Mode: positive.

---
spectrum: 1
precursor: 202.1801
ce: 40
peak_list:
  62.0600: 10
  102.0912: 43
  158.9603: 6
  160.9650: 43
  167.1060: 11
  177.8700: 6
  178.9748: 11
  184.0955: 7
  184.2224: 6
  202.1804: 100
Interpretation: Likely 4-Hydroxy-1-(2-hydroxyethyl)-2,2,6,6-tetramethylpiperidine, CC1(C)CC(O)CC(C)(C)N1CCO (C11H23NO2, [M+H]+). Eluted at 13.2 min.

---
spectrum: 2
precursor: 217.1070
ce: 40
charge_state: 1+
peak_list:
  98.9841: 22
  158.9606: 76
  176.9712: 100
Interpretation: Likely inorganic or metal-containing ion. Eluted at 13.2 min.

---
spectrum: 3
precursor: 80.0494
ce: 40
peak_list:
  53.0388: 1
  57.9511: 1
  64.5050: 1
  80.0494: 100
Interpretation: Ion formula C5H6N+; adduct and structure open. Eluted at 13.3 min.

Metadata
MS platform: Thermo Q Exactive HF-X Orbitrap
Study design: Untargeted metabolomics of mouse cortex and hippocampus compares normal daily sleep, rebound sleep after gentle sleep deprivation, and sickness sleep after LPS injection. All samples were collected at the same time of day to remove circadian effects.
This injection: run type: pooled QC; method: data-dependent MS/MS, positive mode; material: Brain; chromatography: HILIC; SeQuant ZIC- pHILIC (150 x 2.1mm,5um)
Project: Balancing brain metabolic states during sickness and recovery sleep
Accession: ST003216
